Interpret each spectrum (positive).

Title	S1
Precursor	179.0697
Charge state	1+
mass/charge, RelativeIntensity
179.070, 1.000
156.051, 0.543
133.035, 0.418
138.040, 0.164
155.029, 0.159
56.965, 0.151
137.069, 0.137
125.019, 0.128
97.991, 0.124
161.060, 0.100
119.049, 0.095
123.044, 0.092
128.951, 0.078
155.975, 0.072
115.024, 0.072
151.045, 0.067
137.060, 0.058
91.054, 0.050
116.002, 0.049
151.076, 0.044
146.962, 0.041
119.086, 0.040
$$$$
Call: The ion is C10H11O3+. A better scan would help confirm this. Much of the strong signal is not assigned to this ion. RT = 190 s

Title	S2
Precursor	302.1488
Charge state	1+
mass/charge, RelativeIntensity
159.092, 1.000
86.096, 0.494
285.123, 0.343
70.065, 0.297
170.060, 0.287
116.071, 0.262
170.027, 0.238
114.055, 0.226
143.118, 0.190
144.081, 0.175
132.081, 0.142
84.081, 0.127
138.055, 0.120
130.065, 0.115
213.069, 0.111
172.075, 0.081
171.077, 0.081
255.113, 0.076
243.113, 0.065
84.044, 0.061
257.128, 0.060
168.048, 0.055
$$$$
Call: Likely trp-pro, NC(Cc1c[nH]c2ccccc12)C(=O)N1CCCC1C(=O)O or a close isomer (C16H19N3O3, [M+H]+). Class: Carboxylic acids and derivatives. (p = 0.76). RT = 190 s.
Chance of each structure for C16H19N3O3 [M+H]+: trp-pro, NC(Cc1c[nH]c2ccccc12)C(=O)N1CCCC1C(=O)O 76%; other 24%
Fragment ions: 70.065 C4H8N+; 84.044 C4H6NO+; 84.081 C5H10N+; 86.096 C5H12N+; 114.055 C5H8NO2+; 116.071 C5H10NO2+; 130.065 C9H8N+; 132.081 C9H10N+; 138.055 C7H8NO2+; 143.118 C7H15N2O+; 144.081 C10H10N+; 159.092 C10H11N2+; 170.060 C11H8NO+; 171.077 C7H11N2O3+; 172.075 C11H10NO+; 243.113 C14H15N2O2+ (C2H5NO lost); 255.113 C15H15N2O2+ (CH5NO lost); 257.128 C15H17N2O2+ (CH3NO lost); 285.123 C16H17N2O3+ (NH3 lost)

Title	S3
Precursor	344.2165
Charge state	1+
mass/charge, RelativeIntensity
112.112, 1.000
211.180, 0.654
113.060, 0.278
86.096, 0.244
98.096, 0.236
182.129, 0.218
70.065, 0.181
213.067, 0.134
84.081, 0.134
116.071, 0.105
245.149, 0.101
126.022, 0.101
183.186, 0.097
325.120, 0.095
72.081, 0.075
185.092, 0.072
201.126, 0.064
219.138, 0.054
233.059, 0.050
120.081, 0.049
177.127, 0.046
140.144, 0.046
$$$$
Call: Best ion formula, uncertain: C16H30N3O5+. (p = 0.70). RT = 190 s.
Fragment ions: 70.065 C4H8N+; 72.081 C4H10N+; 84.081 C5H10N+; 86.096 C5H12N+; 98.096 C6H12N+; 112.112 C7H14N+; 113.060 C6H9O2+; 116.071 C5H10NO2+; 120.081 C8H10N+; 140.144 C9H18N+; 177.127 C12H17O+; 182.129 C9H16N3O+; 183.186 C11H23N2+; 185.092 C8H13N2O3+; 211.180 C12H23N2O+; 219.138 C14H19O2+; 245.149 C11H21N2O4+ (C5H9NO lost)

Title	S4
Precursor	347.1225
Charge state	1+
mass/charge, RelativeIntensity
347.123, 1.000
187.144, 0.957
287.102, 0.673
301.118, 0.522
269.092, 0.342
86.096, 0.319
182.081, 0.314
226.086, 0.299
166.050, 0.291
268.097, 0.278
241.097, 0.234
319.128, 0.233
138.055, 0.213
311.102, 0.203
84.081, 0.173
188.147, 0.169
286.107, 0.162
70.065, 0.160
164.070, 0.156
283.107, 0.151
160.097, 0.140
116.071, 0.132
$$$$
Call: Best ion formula, uncertain: C17H19N2O6+. (p = 0.78). RT = 192 s.
Fragment ions: 70.065 C4H8N+; 84.081 C5H10N+; 86.096 C5H12N+; 116.071 C5H10NO2+; 138.055 C7H8NO2+; 160.097 C7H14NO3+; 164.070 C9H10NO2+; 166.050 C8H8NO3+; 182.081 C9H12NO3+; 226.086 C14H12NO2+; 241.097 C14H13N2O2+; 268.097 C16H14NO3+ (CH5NO3 lost); 269.092 C15H13N2O3+ (C2H6O3 lost); 283.107 C16H15N2O3+ (CH2O2 + H2O lost); 286.107 C16H16NO4+ (CH3NO2 lost); 287.102 C15H15N2O4+ (C2H4O2 lost); 301.118 C16H17N2O4+ (CH2O2 lost); 311.102 C17H15N2O4+ (2 H2O lost); 319.128 C16H19N2O5+ (CO lost); 347.123 C17H19N2O6+ precursor

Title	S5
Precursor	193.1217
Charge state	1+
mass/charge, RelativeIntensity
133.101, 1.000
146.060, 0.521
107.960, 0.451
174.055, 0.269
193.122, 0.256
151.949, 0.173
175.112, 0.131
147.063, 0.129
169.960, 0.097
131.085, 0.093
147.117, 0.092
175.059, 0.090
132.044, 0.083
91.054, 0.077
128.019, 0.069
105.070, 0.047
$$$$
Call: Likely Jasmonic acid, CCC=CCC1C(=O)CCC1CC(=O)O or a close isomer (C12H18O3, [M+H-H2O]+). Much of the strong signal is not assigned to this ion. RT = 192 s

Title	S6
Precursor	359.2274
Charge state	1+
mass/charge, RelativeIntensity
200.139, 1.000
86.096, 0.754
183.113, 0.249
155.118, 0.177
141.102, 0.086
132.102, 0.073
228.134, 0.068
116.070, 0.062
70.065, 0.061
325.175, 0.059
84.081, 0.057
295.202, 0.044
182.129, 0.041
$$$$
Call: Tentatively Asn-Leu-Ile, CCC(C)C(NC(=O)C(CC(C)C)NC(=O)C(N)CC(N)=O)C(=O)O or a related isomer (C16H30N4O5, [M+H]+). Class: Polypeptides. (p = 0.52). RT = 192 s.
Fragment ions: 70.065 C4H8N+; 84.081 C5H10N+; 86.096 C5H12N+; 116.070 C5H10NO2+; 132.102 C6H14NO2+; 141.102 C7H13N2O+; 155.118 C8H15N2O+; 182.129 C9H16N3O+; 183.113 C9H15N2O2+; 200.139 C9H18N3O2+; 228.134 C10H18N3O3+

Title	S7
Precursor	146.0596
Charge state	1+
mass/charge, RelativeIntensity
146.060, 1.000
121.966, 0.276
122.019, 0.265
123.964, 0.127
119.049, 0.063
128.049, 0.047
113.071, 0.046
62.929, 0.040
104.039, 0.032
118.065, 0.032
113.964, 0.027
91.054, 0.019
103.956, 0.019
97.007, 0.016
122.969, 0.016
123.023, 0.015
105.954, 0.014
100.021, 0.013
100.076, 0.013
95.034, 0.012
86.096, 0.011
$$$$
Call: Best ion formula, uncertain: C9H8NO+. Possibly formed in the source. RT = 193 s

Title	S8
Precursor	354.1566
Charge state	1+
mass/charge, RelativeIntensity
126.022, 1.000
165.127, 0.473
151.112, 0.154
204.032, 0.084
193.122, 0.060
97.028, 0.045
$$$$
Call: Best ion formula, uncertain: C14H28NO7S+. A better scan would help confirm this. (p = 0.76). RT = 193 s.
Fragment ions: 97.028 C5H5O2+; 126.022 C2H8NO3S+; 151.112 C10H15O+; 165.127 C11H17O+; 193.122 C12H17O2+

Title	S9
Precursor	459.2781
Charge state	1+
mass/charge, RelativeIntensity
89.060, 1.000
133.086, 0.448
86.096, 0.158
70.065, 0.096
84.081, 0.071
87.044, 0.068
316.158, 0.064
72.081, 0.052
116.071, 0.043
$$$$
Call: C21H39N4O7+; most likely C21H38N4O7 as [M+H]+. No structure assigned. A better scan would help confirm this. (p = 0.72). RT = 194 s.
Fragment ions: 70.065 C4H8N+; 72.081 C4H10N+; 84.081 C5H10N+; 86.096 C5H12N+; 87.044 C4H7O2+; 89.060 C4H9O2+; 116.071 C5H10NO2+; 133.086 C6H13O3+

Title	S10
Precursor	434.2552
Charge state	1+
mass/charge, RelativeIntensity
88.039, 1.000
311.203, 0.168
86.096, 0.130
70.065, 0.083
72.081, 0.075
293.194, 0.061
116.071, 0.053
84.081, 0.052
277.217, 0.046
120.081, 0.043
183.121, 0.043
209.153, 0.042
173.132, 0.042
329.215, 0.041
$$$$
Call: Ranked ion formulas (unconfirmed): C21H40NO6S+, score 0.52. Top candidate: [M+H]+ of C21H39NO6S. If C21H40NO6S+: fragment formulas: 329.215 C18H33O3S+, 311.203 C18H31O2S+, 293.194 C18H29OS+, 277.217 C18H29O2+, 209.153 C13H21O2+, 183.121 C11H19S+, 173.132 C13H17+, 120.081 C8H10N+, 116.071 C5H10NO2+, 88.039 C3H6NO2+, 86.096 C5H12N+, 84.081 C5H10N+, 72.081 C4H10N+, 70.065 C4H8N+. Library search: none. RT = 196 s

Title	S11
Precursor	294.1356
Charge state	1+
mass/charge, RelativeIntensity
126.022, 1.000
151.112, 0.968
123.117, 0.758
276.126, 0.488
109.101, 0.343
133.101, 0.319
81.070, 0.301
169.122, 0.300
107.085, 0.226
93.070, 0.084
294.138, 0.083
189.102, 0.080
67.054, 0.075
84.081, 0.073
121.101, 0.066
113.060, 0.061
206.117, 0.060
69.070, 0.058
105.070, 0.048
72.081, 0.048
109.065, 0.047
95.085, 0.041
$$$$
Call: A weak lead: FA 10:1;O amide of taurine, C12H23NO5S, [M+H]+. (p = 0.52). RT = 196 s.
Fragment ions: 67.054 C5H7+; 69.070 C5H9+; 72.081 C4H10N+; 81.070 C6H9+; 84.081 C5H10N+; 93.070 C7H9+; 95.085 C7H11+; 105.070 C8H9+; 107.085 C8H11+; 109.065 C7H9O+; 109.101 C8H13+; 113.060 C6H9O2+; 121.101 C9H13+; 123.117 C9H15+; 126.022 C2H8NO3S+; 133.101 C10H13+; 151.112 C10H15O+; 169.122 C10H17O2+; 206.117 C12H16NO2+ (H8O3S lost); 276.126 C12H22NO4S+ (H2O lost); 294.138 C12H24NO5S+ precursor

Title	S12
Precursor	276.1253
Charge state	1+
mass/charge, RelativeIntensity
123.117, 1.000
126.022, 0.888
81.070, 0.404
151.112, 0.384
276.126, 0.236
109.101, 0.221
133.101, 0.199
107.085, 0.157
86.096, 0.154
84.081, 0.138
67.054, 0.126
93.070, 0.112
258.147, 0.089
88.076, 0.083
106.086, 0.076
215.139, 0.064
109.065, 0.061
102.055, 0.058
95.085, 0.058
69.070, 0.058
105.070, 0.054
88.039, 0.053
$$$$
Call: A weak lead: FA 10:1;O amide of taurine, C12H23NO5S, [M+H-H2O]+. (p = 0.51). RT = 197 s.
Fragment ions: 67.054 C5H7+; 69.070 C5H9+; 81.070 C6H9+; 84.081 C5H10N+; 86.096 C5H12N+; 88.039 C3H6NO2+; 88.076 C4H10NO+; 93.070 C7H9+; 95.085 C7H11+; 102.055 C4H8NO2+; 105.070 C8H9+; 106.086 C4H12NO2+; 107.085 C8H11+; 109.065 C7H9O+; 109.101 C8H13+; 123.117 C9H15+; 126.022 C2H8NO3S+; 133.101 C10H13+; 151.112 C10H15O+; 276.126 C12H22NO4S+ precursor

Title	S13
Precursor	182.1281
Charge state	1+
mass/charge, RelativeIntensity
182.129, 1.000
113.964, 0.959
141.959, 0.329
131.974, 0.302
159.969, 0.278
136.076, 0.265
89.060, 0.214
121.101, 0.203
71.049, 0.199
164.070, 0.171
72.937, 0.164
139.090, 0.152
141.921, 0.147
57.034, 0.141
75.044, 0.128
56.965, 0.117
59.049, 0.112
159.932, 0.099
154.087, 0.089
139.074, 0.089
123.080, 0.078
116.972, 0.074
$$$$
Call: Best ion formula, uncertain: C9H16N3O+. Possibly formed in the source. Much of the strong signal is not assigned to this ion. RT = 198 s

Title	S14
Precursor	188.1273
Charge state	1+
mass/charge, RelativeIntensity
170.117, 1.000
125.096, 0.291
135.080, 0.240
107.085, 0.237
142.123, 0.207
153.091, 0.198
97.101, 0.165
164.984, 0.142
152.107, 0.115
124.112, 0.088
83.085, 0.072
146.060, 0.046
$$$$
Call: [M+H]+ of C9H17NO3; best candidate, uncertain: 9-amino-9-oxononanoic acid, NC(=O)CCCCCCCC(=O)O. (p = 0.52). RT = 198 s.
Chance of each structure for C9H17NO3 [M+H]+: 9-amino-9-oxononanoic acid, NC(=O)CCCCCCCC(=O)O 52%; 8-amino-7-oxononanoic acid, CC(N)C(=O)CCCCCC(=O)O 7%; 8-amino-2-methyl-8-oxooctanoic acid, CC(CCCCCC(N)=O)C(=O)O 5%; other 36%
Fragment ions: 83.085 C6H11+; 97.101 C7H13+ (C2H5NO3 lost); 107.085 C8H11+ (CH7NO3 lost); 124.112 C8H14N+ (CH2O2 + H2O lost); 125.096 C8H13O+ (CH5NO2 lost); 135.080 C9H11O+ (2 H2O + NH3 lost); 142.123 C8H16NO+ (CH2O2 lost); 152.107 C9H14NO+ (2 H2O lost); 153.091 C9H13O2+ (H2O + NH3 lost); 170.117 C9H16NO2+ (H2O lost)

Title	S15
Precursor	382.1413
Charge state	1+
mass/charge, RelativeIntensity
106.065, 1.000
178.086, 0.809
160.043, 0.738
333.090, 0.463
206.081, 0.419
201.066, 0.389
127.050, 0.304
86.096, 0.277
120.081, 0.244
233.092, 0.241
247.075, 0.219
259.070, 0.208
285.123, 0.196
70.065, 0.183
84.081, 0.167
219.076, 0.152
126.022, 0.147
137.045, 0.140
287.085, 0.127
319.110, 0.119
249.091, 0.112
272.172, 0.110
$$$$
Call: C17H24N3O5S+; most likely C17H23N3O5S as [M+H]+. No structure assigned. (p = 0.79). RT = 198 s.
Chance of each structure for C17H23N3O5S [M+H]+: COC(=O)C(NC(=O)C(N)c1ccccc1)C1NC(C(=O)O)C(C)(C)S1 (in silico) 14%; other 86%
Fragment ions: 70.065 C4H8N+; 84.081 C5H10N+; 86.096 C5H12N+; 106.065 C7H8N+; 120.081 C8H10N+; 126.022 C2H8NO3S+; 127.050 C5H7N2O2+; 160.043 C6H10NO2S+; 178.086 C10H12NO2+; 201.066 C11H9N2O2+; 206.081 C11H12NO3+; 219.076 C11H11N2O3+; 233.092 C12H13N2O3+; 247.075 C9H15N2O4S+; 249.091 C9H17N2O4S+; 259.070 C13H11N2O4+; 285.123 C16H17N2O3+ (CH7NO2S lost); 287.085 C15H15N2O2S+ (C2H9NO3 lost); 319.110 C16H19N2O3S+ (CH5NO2 lost); 333.090 C16H17N2O4S+ (CH7NO lost)

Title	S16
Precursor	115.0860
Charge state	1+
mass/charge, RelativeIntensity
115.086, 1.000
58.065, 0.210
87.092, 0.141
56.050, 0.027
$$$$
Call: [M+H]+ of C5H10N2O; best candidate, uncertain: 1,3-Dimethyl-2-imidazolidinone, CN1CCN(C)C1=O. (p = 0.68). RT = 200 s.
Chance of each structure for C5H10N2O [M+H]+: 1,3-Dimethyl-2-imidazolidinone, CN1CCN(C)C1=O 68%; 1-methylpiperazin-2-one, CN1CCNCC1=O 7%; other 25%
Fragment ions: 56.050 C3H6N+ (C2H5NO lost); 58.065 C3H8N+ (C2H3NO lost); 87.092 C4H11N2+ (CO lost); 115.086 C5H11N2O+ precursor

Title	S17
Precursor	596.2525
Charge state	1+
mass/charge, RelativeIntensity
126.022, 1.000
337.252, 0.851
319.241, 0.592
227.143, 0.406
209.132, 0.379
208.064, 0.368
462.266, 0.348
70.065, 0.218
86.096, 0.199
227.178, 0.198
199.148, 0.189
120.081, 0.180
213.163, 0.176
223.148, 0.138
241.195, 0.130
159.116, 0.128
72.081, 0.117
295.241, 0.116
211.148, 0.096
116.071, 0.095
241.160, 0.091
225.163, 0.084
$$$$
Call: Tentatively 3-Sulfocholyltaurine, CC(CCC(=O)NCCS(=O)(=O)O)C1CCC2C3C(O)CC4CC(OS(=O)(=O)O)CCC4(C)C3CC(O)C12C or a related isomer (C26H45NO10S2, [M+H]+). Class: Steroids and steroid derivatives. (p = 0.51). RT = 201 s.
Chance of each structure for C26H45NO10S2 [M+H]+: CC(CCC(=O)NCCS(=O)(=O)O)C1CCC2C3C(OS(=O)(=O)O)CC4CC(O)CCC4(C)C3CC(O)C12C 10%; 3-Sulfocholyltaurine, CC(CCC(=O)NCCS(=O)(=O)O)C1CCC2C3C(O)CC4CC(OS(=O)(=O)O)CCC4(C)C3CC(O)C12C 7%; other 83%
Fragment ions: 70.065 C4H8N+; 72.081 C4H10N+; 86.096 C5H12N+; 116.071 C5H10NO2+; 120.081 C8H10N+; 126.022 C2H8NO3S+; 159.116 C12H15+; 199.148 C15H19+; 208.064 C7H14NO4S+; 209.132 C16H17+; 211.148 C16H19+; 213.163 C16H21+; 223.148 C17H19+; 225.163 C17H21+; 227.143 C16H19O+; 227.178 C17H23+; 241.195 C18H25+; 295.241 C22H31+; 319.241 C24H31+; 337.252 C24H33O+

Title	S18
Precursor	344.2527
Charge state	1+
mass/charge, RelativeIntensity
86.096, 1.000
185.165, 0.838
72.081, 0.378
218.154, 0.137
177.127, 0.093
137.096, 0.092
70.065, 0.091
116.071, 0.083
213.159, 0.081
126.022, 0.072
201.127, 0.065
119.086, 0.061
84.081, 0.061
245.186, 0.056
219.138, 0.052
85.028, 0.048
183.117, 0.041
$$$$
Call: Tentatively Val-Leu-Ile, CCC(C)C(NC(=O)C(CC(C)C)NC(=O)C(N)C(C)C)C(=O)O or a related isomer (C17H33N3O4, [M+H]+). (p = 0.51). RT = 202 s.
Chance of each structure for C17H33N3O4 [M+H]+: Val-Ile-Ile, CCC(C)C(NC(=O)C(NC(=O)C(N)C(C)C)C(C)CC)C(=O)O 6%; Val-Ile-Leu, CCC(C)C(NC(=O)C(N)C(C)C)C(=O)NC(CC(C)C)C(=O)O 4%; Val-Leu-Ile, CCC(C)C(NC(=O)C(CC(C)C)NC(=O)C(N)C(C)C)C(=O)O 3%; other 87%
Fragment ions: 70.065 C4H8N+; 72.081 C4H10N+; 84.081 C5H10N+; 85.028 C4H5O2+; 86.096 C5H12N+; 116.071 C5H10NO2+; 119.086 C9H11+; 137.096 C9H13O+; 177.127 C12H17O+; 183.117 C14H15+; 185.165 C10H21N2O+; 201.127 C14H17O+; 213.159 C11H21N2O2+; 218.154 C14H20NO+; 219.138 C14H19O2+; 245.186 C12H25N2O3+ (C5H9NO lost)

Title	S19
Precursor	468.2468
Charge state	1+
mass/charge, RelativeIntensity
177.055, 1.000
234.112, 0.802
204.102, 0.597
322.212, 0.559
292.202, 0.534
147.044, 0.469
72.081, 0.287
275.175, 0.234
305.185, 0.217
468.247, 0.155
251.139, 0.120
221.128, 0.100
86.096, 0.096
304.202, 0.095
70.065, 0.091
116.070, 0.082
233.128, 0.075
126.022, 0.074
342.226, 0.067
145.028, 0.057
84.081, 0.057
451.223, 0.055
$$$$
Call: Tentatively COc1cc(C=CC(=O)NCCCCNCCCNC(=O)C=Cc2ccc(O)cc2)ccc1O or a related isomer (C26H33N3O5, [M+H]+). (p = 0.52). RT = 203 s.
Chance of each structure for C26H33N3O5 [M+H]+: COc1cc(C=CC(=O)NCCCN(CCCCN)C(=O)C=Cc2ccc(O)cc2)ccc1O 22%; COc1cc(C=CC(=O)N(CCCCN)CCCNC(=O)C=Cc2ccc(O)cc2)ccc1O 21%; COc1cc(C=CC(=O)N(CCCN)CCCCNC(=O)C=Cc2ccc(O)cc2)ccc1O 5%; COc1cc(C=CC(=O)NCCCCNCCCNC(=O)C=Cc2ccc(O)cc2)ccc1O 3%; other 49%
Fragment ions: 70.065 C4H8N+; 72.081 C4H10N+; 84.081 C5H10N+; 86.096 C5H12N+; 116.070 C5H10NO2+; 145.028 C9H5O2+; 147.044 C9H7O2+; 177.055 C10H9O3+; 204.102 C12H14NO2+; 221.128 C12H17N2O2+; 233.128 C13H17N2O2+; 234.112 C13H16NO3+; 251.139 C13H19N2O3+; 275.175 C16H23N2O2+; 292.202 C16H26N3O2+; 304.202 C17H26N3O2+; 305.185 C17H25N2O3+; 322.212 C17H28N3O3+; 451.223 C26H31N2O5+ (NH3 lost); 468.247 C26H34N3O5+ precursor

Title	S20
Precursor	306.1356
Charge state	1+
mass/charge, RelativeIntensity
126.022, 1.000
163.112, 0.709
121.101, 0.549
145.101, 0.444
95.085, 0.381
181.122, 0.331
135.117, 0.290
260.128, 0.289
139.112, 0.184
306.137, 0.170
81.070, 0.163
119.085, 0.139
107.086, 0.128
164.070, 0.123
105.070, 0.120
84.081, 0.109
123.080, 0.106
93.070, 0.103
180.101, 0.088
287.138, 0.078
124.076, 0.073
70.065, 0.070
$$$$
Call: C13H24NO5S+; most likely C13H23NO5S as [M+H]+. No structure assigned. (p = 0.75). RT = 203 s.
Fragment ions: 70.065 C4H8N+; 81.070 C6H9+; 84.081 C5H10N+; 93.070 C7H9+; 95.085 C7H11+; 105.070 C8H9+; 107.086 C8H11+; 119.085 C9H11+; 121.101 C9H13+; 123.080 C8H11O+; 124.076 C7H10NO+; 126.022 C2H8NO3S+; 135.117 C10H15+; 139.112 C9H15O+; 145.101 C11H13+; 163.112 C11H15O+; 164.070 C9H10NO2+; 180.101 C10H14NO2+; 181.122 C11H17O2+; 306.137 C13H24NO5S+ precursor

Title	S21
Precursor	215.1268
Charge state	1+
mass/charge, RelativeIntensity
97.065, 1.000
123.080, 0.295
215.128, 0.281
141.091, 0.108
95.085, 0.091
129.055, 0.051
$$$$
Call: C11H19O4+; most likely C11H18O4 as [M+H]+. No structure assigned. (p = 0.73). RT = 204 s.
Fragment ions: 95.085 C7H11+; 97.065 C6H9O+; 123.080 C8H11O+ (C3H8O3 lost); 129.055 C6H9O3+ (C5H10O lost); 141.091 C8H13O2+ (C3H6O2 lost); 215.128 C11H19O4+ precursor

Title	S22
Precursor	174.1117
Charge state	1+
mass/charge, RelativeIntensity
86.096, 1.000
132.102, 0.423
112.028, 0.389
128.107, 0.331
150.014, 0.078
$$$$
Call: Tentatively N-acetyl-l-leucine, CC(=O)NC(CC(C)C)C(=O)O or a related isomer (C8H15NO3, [M+H]+). (p = 0.58). RT = 205 s.
Chance of each structure for C8H15NO3 [M+H]+: N-acetyl-l-leucine, CC(=O)NC(CC(C)C)C(=O)O 58%; N-acetyl-d-norleucine, CCCCC(NC(C)=O)C(=O)O 4%; other 38%
Fragment ions: 86.096 C5H12N+ (C3H4O3 lost); 128.107 C7H14NO+ (CH2O2 lost); 132.102 C6H14NO2+ (C2H2O lost)

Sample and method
Organism: Nasua nasua
Acquired on: Q Exactive
This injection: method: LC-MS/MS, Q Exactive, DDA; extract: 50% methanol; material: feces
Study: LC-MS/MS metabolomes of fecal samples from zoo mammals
